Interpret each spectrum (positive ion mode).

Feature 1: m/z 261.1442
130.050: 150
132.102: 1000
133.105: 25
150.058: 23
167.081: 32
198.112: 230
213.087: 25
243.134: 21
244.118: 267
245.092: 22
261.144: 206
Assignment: Tentatively gamma-Glutamylleucine, CC(C)CC(NC(=O)CCC(N)C(=O)O)C(=O)O or a related isomer (C11H20N2O5, [M+H]+). Class: Carboxylic acids and derivatives. Retention time: 1.1 min.
Ranked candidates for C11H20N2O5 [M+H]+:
- gamma-Glutamylleucine, CC(C)CC(NC(=O)CCC(N)C(=O)O)C(=O)O 67%
- gamma-Glu-Ile, CCC(C)C(NC(=O)CCC(N)C(=O)O)C(=O)O 9%
- other 24%
Fragment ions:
- 261.144 = C11H21N2O5+ (precursor)
- 244.118 = C11H18NO5+
- 198.112 = C10H16NO3+
- 132.102 = C6H14NO2+
- 130.050 = C5H8NO3+

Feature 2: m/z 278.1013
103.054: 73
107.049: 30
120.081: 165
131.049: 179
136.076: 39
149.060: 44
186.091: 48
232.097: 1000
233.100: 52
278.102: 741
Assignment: Likely formula C14H15NO5 ([M+H]+, ion C14H16NO5+). Class: Carboxylic acids and derivatives. Retention time: 1.5 min.
Ranked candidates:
- O=C(O)C1CCC(=O)N1C(Cc1ccccc1)C(=O)O as [M+H]+ (in silico) 17%
- 2-[[(1R)-1-carboxy-2-phenylethyl]amino]pentanedioic acid, O=C(O)CCC(NC(Cc1ccccc1)C(=O)O)C(=O)O as [M+H-H2O]+ 7%
- O=C(O)C1CC(=O)N(C(Cc2ccccc2)C(=O)O)C1 as [M+H]+ 5%
- CC(=CC(=O)O)C(=O)NC(Cc1ccccc1)C(=O)O as [M+H]+ 4%
- other 67%
Fragment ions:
- 278.102 = C14H16NO5+ (precursor)
- 232.097 = C13H14NO3+
- 186.091 = C12H12NO+
- 149.060 = C9H9O2+
- 131.049 = C9H7O+
- 120.081 = C8H10N+
- 103.054 = C8H7+

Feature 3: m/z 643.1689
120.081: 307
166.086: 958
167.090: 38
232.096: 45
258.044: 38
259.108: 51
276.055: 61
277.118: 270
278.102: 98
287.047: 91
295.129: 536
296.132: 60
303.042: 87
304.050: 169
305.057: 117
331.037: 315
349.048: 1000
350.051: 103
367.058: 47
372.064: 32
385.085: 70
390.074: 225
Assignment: Small ions: 120.081 C8H10N+. Commonly read as 120.081 (phenylalanine immonium), though other structures fit. Retention time: 1.6 min.

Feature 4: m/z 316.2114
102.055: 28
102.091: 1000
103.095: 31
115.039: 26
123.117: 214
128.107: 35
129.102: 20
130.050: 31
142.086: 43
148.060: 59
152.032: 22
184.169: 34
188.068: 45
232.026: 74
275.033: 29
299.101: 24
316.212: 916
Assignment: Ion formula probably C16H30NO5+. Retention time: 1.8 min.
Ranked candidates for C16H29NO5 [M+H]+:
- CC1(C)CC(OC(=O)CCCC(=O)O)CC(C)(C)N1CCO (in silico) 12%
- other 88%
Fragment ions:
- 316.212 = C16H30NO5+ (precursor)
- 148.060 = C5H10NO4+
- 142.086 = C7H12NO2+
- 123.117 = C9H15+
- 102.091 = C5H12NO+

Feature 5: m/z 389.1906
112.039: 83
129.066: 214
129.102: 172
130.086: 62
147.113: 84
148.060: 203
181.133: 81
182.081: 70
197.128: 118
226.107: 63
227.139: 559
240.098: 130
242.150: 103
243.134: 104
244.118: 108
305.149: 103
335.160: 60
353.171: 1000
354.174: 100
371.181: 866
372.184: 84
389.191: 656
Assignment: Ion formula probably C17H29N2O8+. Retention time: 1.8 min.
Fragment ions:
- 389.191 = C17H29N2O8+ (precursor)
- 371.181 = C17H27N2O7+
- 353.171 = C17H25N2O6+
- 335.160 = C17H23N2O5+
- 305.149 = C16H21N2O4+
- 244.118 = C11H18NO5+
- 243.134 = C11H19N2O4+
- 227.139 = C11H19N2O3+
- 226.107 = C11H16NO4+
- 197.128 = C10H17N2O2+
- 182.081 = C9H12NO3+
- 181.133 = C10H17N2O+
- 148.060 = C5H10NO4+
- 147.113 = C6H15N2O2+
- 130.086 = C6H12NO2+
- 129.102 = C6H13N2O+
- 129.066 = C5H9N2O2+
- 112.039 = C5H6NO2+

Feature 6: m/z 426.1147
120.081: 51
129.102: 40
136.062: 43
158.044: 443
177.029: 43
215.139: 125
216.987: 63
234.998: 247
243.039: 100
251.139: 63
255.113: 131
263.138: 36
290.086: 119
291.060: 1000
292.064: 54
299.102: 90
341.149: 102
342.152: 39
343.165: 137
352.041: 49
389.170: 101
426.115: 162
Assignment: Likely formula C14H22N5O7P ([M+Na]+, ion C14H22N5NaO7P+). Class: Purine nucleotides. Retention time: 1.8 min.
Ranked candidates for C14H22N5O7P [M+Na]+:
- B-Factor, CCCCOP(=O)(O)OC1C(CO)OC(n2cnc3c(N)ncnc32)C1O 30%
- CCCCOP(=O)(O)OC1C(O)C(CO)OC1n1cnc2c(N)ncnc21 (in silico) 4%
- other 66%
Fragment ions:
- 426.115 = C14H22N5NaO7P+ (precursor)
- 352.041 = C10H12N5NaO6P+
- 255.113 = C11H21NaO3P+
- 216.987 = C5H7NaO6P+
- 158.044 = C5H5N5Na+
- 136.062 = C5H6N5+
- 129.102 = C6H13N2O+
- 120.081 = C8H10N+

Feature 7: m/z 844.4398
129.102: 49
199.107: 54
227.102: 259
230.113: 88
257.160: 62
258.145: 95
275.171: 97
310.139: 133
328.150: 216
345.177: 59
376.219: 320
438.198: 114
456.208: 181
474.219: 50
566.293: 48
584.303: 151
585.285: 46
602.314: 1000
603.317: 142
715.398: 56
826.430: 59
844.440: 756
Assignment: Ion formula probably C36H62N9O14+. Retention time: 1.9 min.
Fragment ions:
- 844.440 = C36H62N9O14+ (precursor)
- 826.430 = C36H60N9O13+
- 715.398 = C31H55N8O11+
- 275.171 = C11H23N4O4+
- 258.145 = C11H20N3O4+
- 257.160 = C11H21N4O3+
- 230.113 = C9H16N3O4+
- 227.102 = C10H15N2O4+
- 199.107 = C9H15N2O3+
- 129.102 = C6H13N2O+

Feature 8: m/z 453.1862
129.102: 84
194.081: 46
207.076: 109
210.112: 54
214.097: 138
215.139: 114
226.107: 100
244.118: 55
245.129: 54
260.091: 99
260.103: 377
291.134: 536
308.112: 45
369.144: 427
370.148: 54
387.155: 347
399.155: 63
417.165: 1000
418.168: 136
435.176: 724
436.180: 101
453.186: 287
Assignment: Losses from the precursor: H2O to 435.176, 2 H2O to 417.165, C6H10O5 to 291.134. Retention time: 2.0 min.

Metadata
Organism: Streptomyces sp.
Instrument: Q Exactive
Preparation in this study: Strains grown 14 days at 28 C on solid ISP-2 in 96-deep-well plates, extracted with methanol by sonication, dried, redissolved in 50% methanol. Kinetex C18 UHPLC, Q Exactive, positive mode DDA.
Extract: methanol
Time: 14 days
Method: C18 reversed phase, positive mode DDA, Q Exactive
Material: culture extract
Medium: ISP-2 agar
Project: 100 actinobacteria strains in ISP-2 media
